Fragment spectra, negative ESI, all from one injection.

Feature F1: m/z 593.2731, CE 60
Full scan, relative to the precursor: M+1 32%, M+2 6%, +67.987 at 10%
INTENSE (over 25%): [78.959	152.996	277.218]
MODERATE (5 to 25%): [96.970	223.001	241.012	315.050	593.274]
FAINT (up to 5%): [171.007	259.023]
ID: Ion C27H46O12P-, likely [M-H]- of C27H47O12P; structure open. Likely class: Glycerophospholipids. Eluted at 628 s.
Assigned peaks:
  m/z 593.274 C27H46O12P- precursor
  m/z 315.050 C9H16O10P-
  m/z 277.218 C18H29O2-
  m/z 241.012 C6H10O8P-
  m/z 223.001 C6H8O7P-
  m/z 152.996 C3H6O5P-
  m/z 96.970 H2O4P-
  m/z 78.959 O3P-

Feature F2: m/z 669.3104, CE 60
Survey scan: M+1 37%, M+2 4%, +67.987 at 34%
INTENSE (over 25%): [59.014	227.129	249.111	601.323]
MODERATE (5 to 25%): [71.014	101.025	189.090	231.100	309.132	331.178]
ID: Tentative composition C31H50NaO14-. Another ion of the same compound would help confirm this. Eluted at 520 s.
Assigned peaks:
  m/z 601.323 C30H49O12- (CHNaO2 lost)
  m/z 309.132 C14H22NaO6-
  m/z 249.111 C12H18NaO4-
  m/z 231.100 C12H16NaO3-
  m/z 227.129 C12H19O4-
  m/z 189.090 C10H14NaO2-
  m/z 101.025 C4H5O3-
  m/z 71.014 C3H3O2-
  m/z 59.014 C2H3O2-

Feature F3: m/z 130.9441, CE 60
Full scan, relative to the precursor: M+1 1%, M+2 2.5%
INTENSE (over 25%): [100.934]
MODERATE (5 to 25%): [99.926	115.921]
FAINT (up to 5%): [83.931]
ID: Reads as inorganic or metal-containing ion. Eluted at 705 s.

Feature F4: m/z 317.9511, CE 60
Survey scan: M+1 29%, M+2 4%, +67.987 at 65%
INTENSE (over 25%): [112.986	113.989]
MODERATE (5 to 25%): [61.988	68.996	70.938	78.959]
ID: Reads as inorganic or metal-containing ion. Eluted at 661 s.

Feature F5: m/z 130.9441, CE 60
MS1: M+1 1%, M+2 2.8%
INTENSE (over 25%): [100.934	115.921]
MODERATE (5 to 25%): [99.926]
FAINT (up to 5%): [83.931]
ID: Reads as inorganic or metal-containing ion. Eluted at 768 s.

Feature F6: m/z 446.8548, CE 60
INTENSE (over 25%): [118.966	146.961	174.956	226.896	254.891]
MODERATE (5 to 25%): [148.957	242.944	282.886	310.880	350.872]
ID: Reads as inorganic or metal-containing ion. The spectrum may be mixed. Eluted at 787 s.

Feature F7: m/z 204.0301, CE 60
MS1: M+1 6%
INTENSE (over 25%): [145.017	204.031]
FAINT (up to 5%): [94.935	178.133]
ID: Ion C10H6NO4-, likely [M-H]- of C10H7NO4; structure open. Eluted at 573 s.

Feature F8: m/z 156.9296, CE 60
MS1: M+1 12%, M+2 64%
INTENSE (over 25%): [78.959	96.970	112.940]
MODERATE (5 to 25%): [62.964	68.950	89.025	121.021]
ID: Reads as inorganic or metal-containing ion. Eluted at 795 s.

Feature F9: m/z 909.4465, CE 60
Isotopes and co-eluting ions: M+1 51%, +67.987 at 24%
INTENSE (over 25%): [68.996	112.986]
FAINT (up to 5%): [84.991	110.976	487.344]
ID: Tentative composition C44H70NaO18-. Another ion of the same compound would help confirm this. Eluted at 539 s.
Assigned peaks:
  m/z 487.344 C30H47O5-
  m/z 112.986 C2H2NaO4-
  m/z 68.996 CH2NaO2-

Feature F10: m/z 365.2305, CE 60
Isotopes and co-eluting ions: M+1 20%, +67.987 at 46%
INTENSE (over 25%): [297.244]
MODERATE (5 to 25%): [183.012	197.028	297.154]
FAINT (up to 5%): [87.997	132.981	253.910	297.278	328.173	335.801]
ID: Tentative composition C19H34NaO5-. Another ion of the same compound would help confirm this. Eluted at 608 s.
Assigned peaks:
  m/z 297.244 C18H33O3- (CHNaO2 lost)

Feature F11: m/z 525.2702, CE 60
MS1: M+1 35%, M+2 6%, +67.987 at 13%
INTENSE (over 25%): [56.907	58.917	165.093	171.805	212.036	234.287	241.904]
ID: Tentative composition C27H41O10-. Some main peaks are unassigned, so the spectrum may be mixed. Eluted at 596 s.

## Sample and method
Organism or sample type: Quercus ilex
Mass spectrometer: Thermo Q Exactive Orbitrap
Preparation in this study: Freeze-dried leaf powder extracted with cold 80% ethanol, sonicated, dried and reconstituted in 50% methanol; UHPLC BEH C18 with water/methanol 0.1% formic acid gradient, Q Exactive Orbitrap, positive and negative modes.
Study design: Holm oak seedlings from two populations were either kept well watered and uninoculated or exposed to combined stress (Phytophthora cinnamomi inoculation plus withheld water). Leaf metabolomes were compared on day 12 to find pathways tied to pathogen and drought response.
This injection: treatment: combined stress (P. cinnamomi inoculation plus drought); material: leaf; time: day 12; method: negative mode
Project: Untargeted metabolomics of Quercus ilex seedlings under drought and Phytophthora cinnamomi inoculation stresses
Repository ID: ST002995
